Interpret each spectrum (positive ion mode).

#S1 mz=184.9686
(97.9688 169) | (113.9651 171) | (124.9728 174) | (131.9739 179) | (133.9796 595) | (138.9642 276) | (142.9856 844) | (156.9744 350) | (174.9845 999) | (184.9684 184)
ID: Likely inorganic or metal-containing ion. RT 0.2 min.

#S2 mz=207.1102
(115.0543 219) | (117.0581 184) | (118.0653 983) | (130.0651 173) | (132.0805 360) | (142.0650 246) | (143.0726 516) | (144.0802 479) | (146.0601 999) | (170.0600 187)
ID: Ion formula C9H16N2NaO2+; adduct and structure open. Another ion of the same compound would help confirm this. Some main peaks are unassigned, so the spectrum may be mixed. RT 0.7 min.

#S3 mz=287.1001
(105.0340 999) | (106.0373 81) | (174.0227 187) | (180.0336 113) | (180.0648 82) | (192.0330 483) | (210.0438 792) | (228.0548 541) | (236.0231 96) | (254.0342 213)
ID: [M+Na]+ of C13H16N2O4: Phenylacetylglutamine, NC(=O)CCC(NC(=O)Cc1ccccc1)C(=O)O. Some main peaks are unassigned, so the spectrum may be mixed. RT 1.5 min.

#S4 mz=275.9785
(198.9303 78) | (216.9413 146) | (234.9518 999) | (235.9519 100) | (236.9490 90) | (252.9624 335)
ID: Likely inorganic or metal-containing ion. RT 0.1 min.

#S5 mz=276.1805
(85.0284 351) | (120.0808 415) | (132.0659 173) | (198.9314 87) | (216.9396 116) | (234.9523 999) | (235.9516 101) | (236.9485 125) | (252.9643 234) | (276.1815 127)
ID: Ion formula C13H26NO5+; adduct and structure open. This scan alone may not settle the call. Some main peaks are unassigned, so the spectrum may be mixed. RT 1.0 min.

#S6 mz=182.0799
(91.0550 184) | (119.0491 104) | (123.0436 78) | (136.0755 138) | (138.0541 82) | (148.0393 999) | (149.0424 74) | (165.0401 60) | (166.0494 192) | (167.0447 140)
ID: Losses from the precursor: CH2O2 to 136.0755. Low-mass fragments fit 91.0550 C7H7+. RT 0.4 min.

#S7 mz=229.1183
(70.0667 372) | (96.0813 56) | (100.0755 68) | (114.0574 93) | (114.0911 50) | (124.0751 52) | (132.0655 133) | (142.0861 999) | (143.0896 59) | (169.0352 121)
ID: C10H17N2O4+; most likely C10H16N2O4 as [M+H]+. No structure assigned. RT 0.3 min.
Peak assignments: 142.0861: C7H12NO2+ (loss of C3H5NO2) | 132.0655: C5H10NO3+ (loss of C5H7NO) | 124.0751: C7H10NO+ | 114.0911: C6H12NO+ | 100.0755: C5H10NO+ | 96.0813: C6H10N+

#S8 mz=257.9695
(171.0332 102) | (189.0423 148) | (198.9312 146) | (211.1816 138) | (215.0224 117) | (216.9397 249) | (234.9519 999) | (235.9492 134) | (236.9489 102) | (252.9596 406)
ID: Likely inorganic or metal-containing ion. RT 1.3 min.

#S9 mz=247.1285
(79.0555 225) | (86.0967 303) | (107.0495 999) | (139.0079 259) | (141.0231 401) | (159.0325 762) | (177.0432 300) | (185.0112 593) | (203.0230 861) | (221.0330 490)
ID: Ion formula C10H19N2O5+; adduct and structure open. This scan alone may not settle the call. Some main peaks are unassigned, so the spectrum may be mixed. RT 0.8 min.

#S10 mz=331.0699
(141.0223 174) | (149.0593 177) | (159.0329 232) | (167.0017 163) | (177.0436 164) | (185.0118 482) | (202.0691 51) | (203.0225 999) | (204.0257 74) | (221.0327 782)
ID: Likely metal adduct ion. RT 0.7 min.

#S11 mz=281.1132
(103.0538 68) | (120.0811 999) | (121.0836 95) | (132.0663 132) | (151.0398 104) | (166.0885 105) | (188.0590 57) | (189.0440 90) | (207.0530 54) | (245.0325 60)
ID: C13H17N2O5+; most likely C13H16N2O5 as [M+H]+. No structure assigned. Likely class: Carboxylic acids and derivatives. RT 1.0 min.
Peak assignments: 151.0398: C8H7O3+ | 132.0663: C5H10NO3+ | 120.0811: C8H10N+ | 103.0538: C8H7+
Chance of each structure for C13H16N2O5 [M+H]+: H-phe-asp-oh, NC(Cc1ccccc1)C(=O)NC(CC(=O)O)C(=O)O, p=0.10 | Asp-Phe, NC(CC(=O)O)C(=O)NC(Cc1ccccc1)C(=O)O, p=0.08 | beta-aspartyl-phenylalanine, NC(CC(=O)NC(Cc1ccccc1)C(=O)O)C(=O)O, p=0.05 | none of these, p=0.77

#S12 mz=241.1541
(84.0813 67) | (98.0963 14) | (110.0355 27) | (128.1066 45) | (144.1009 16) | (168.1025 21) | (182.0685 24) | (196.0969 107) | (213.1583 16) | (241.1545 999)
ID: Losses from the precursor: CO to 213.1583, C2H7N to 196.0969. Low-mass fragments fit 168.1025 C9H14NO2+, 98.0963 C6H12N+, 84.0813 C5H10N+. Formula candidates: C12H21N2O3+ (48% of fragment height). RT 0.4 min.

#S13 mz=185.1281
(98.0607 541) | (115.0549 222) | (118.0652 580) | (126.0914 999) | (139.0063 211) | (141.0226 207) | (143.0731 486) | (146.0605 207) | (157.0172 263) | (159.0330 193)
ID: Likely N-[3-(2-oxopyrrolidin-1-yl)propyl]acetamide, CC(=O)NCCCN1CCCC1=O (C9H16N2O2, [M+H]+). Some main peaks are unassigned, so the spectrum may be mixed. RT 0.8 min.

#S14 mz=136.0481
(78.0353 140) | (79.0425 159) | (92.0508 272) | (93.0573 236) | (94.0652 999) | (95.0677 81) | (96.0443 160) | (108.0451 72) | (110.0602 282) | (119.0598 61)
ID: Not annotated. RT 0.3 min.

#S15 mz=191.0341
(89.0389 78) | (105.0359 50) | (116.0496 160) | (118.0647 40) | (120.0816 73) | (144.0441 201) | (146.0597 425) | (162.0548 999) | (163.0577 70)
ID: Ion formula C10H7O4+; adduct and structure open. Another ion of the same compound would help confirm this. Some main peaks are unassigned, so the spectrum may be mixed. RT 1.4 min.

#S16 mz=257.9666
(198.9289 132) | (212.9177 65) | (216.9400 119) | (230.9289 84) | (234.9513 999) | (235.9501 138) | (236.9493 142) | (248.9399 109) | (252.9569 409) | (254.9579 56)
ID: Likely inorganic or metal-containing ion. RT 0.1 min.

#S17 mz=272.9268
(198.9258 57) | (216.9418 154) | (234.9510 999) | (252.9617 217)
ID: Likely inorganic or metal-containing ion. RT 0.2 min.

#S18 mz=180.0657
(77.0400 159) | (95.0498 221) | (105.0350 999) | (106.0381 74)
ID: Ion formula C9H10NO3+; adduct and structure open. RT 1.3 min.

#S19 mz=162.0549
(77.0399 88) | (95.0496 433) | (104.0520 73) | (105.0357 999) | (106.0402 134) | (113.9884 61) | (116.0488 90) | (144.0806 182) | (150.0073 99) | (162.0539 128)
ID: Ion formula C9H8NO2+; adduct and structure open. This scan alone may not settle the call. Some main peaks are unassigned, so the spectrum may be mixed. RT 1.5 min.

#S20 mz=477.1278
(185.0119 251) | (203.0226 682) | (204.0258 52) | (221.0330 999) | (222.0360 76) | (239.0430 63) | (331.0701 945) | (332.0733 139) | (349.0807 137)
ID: Likely metal adduct ion. RT 0.7 min.

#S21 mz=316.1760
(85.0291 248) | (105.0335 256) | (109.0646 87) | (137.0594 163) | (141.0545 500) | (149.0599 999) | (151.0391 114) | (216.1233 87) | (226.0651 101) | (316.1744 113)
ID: Ion formula C15H26NO6+; adduct and structure open. This scan alone may not settle the call. RT 1.2 min.
Peak assignments: 316.1744: C15H26NO6+ precursor | 216.1233: C10H18NO4+ | 151.0391: C8H7O3+ | 149.0599: C9H9O2+ | 141.0545: C7H9O3+ | 137.0594: C8H9O2+ | 109.0646: C7H9O+ | 105.0335: C7H5O+ | 85.0291: C4H5O2+

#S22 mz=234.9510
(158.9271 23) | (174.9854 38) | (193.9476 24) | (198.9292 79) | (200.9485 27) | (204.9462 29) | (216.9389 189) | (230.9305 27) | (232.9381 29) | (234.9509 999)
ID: Likely inorganic or metal-containing ion. RT 0.0 min.

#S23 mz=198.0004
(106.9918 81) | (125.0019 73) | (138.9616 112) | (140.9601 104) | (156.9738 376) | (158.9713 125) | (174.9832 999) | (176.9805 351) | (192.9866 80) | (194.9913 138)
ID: Likely inorganic or metal-containing ion. RT 0.1 min.

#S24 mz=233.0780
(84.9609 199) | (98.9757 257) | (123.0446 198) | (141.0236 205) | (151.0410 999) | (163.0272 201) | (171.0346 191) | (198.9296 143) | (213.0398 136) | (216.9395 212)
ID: Best ion formula, uncertain: C11H14NaO4+. Another ion of the same compound would help confirm this. Some main peaks are unassigned, so the spectrum may be mixed. RT 1.0 min.

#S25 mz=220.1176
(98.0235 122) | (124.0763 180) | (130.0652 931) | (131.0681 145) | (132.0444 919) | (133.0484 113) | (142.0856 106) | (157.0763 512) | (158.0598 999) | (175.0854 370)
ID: Ion formula C9H18NO5+; adduct and structure open. RT 0.6 min.
Peak assignments: 142.0856: C7H12NO2+ (loss of C2H6O3) | 132.0444: C8H6NO+ (loss of CH12O4) | 130.0652: C9H8N+ (loss of H10O5) | 124.0763: C7H10NO+ (loss of C2H8O4) | 98.0235: C4H4NO2+

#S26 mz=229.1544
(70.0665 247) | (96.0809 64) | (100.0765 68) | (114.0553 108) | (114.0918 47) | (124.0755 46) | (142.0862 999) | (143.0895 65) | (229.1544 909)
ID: [M]+ of C11H21N2O3; best candidate, uncertain: Tmap, CC(C(=O)N1CCCC1C(=O)[O-])[N+](C)(C)C. RT 0.4 min.
Peak assignments: 229.1544: C11H21N2O3+ precursor | 142.0862: C7H12NO2+ (loss of C4H9NO) | 124.0755: C7H10NO+ | 114.0918: C6H12NO+ | 114.0553: C5H8NO2+ | 100.0765: C5H10NO+ | 96.0809: C6H10N+
Chance of each structure: Tmap, CC(C(=O)N1CCCC1C(=O)[O-])[N+](C)(C)C as [M]+, p=0.67 | C[N+](C)(C)CCC(=O)N1CCCC1C(=O)O as [M]+ (in silico), p=0.03 | none of these, p=0.30

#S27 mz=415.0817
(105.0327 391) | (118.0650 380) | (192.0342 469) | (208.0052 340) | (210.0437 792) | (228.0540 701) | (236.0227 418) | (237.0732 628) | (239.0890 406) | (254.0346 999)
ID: Low-mass fragments fit 118.0650 C8H8N+. RT 1.3 min.

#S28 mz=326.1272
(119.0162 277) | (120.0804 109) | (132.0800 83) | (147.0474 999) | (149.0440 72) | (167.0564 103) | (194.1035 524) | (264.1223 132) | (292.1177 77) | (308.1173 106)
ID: C12H24NO7S+; most likely C12H23NO7S as [M+H]+. No structure assigned. This scan alone may not settle the call. RT 0.4 min.
Peak assignments: 308.1173: C12H22NO6S+ (loss of H2O) | 194.1035: C7H16NO5+ | 149.0440: C5H9O5+ | 147.0474: C6H11O2S+ | 132.0800: C9H10N+ | 120.0804: C8H10N+ | 119.0162: C4H7O2S+

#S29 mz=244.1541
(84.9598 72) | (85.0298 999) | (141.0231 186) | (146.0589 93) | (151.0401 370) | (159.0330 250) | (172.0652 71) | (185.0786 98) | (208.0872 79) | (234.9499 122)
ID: Best ion formula, uncertain: C12H22NO4+. RT 1.1 min.

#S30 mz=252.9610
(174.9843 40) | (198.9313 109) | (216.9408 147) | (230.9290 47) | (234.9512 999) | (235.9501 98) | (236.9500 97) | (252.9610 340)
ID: Likely inorganic or metal-containing ion. RT 0.0 min.

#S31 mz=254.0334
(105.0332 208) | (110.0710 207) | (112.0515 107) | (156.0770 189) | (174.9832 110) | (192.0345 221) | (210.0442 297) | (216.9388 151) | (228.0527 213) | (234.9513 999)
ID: Likely inorganic or metal-containing ion. This scan alone may not settle the call. RT 1.4 min.

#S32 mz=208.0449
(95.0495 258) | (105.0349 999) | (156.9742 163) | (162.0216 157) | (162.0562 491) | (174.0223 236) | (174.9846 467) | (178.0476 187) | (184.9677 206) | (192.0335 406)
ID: Low-mass fragments fit 95.0495 C6H7O+. RT 1.5 min.

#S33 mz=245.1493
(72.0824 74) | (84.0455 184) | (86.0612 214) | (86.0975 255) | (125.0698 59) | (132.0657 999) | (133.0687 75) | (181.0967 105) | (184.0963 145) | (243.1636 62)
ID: Tentatively CC(C)CC(N)C(=O)N1CC(O)CC1C(=O)O or a related isomer (C11H20N2O4, [M+H]+). Likely class: Carboxylic acids and derivatives. This scan alone may not settle the call. RT 0.4 min.
Peak assignments: 184.0963: C9H14NO3+ (loss of C2H7NO) | 181.0967: C9H13N2O2+ (loss of C2H8O2) | 132.0657: C5H10NO3+ | 86.0975: C5H12N+
Chance of each structure for C11H20N2O4 [M+H]+: CC(C)CC(N)C(=O)N1CC(O)CC1C(=O)O, p=0.64 | isoleucyl-hydroxyproline, CCC(C)C(N)C(=O)N1CC(O)CC1C(=O)O, p=0.11 | none of these, p=0.25

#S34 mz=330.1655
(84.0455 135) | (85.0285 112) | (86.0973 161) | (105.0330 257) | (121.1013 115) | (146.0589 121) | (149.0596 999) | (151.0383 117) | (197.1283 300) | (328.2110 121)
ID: Low-mass fragments fit 121.1013 C9H13+, 85.0285 C4H5O2+. RT 1.2 min.

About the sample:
Sample origin: Homo sapiens
Acquired on: impact
Preparation in this study: C18 reversed-phase UHPLC on a Bruker Maxis Impact, positive polarity LC-MS/MS. Solvent blanks, standard mixes and swab blanks run alongside samples.
Material: Urine
Clinical group: non-type 1 diabetes
Method: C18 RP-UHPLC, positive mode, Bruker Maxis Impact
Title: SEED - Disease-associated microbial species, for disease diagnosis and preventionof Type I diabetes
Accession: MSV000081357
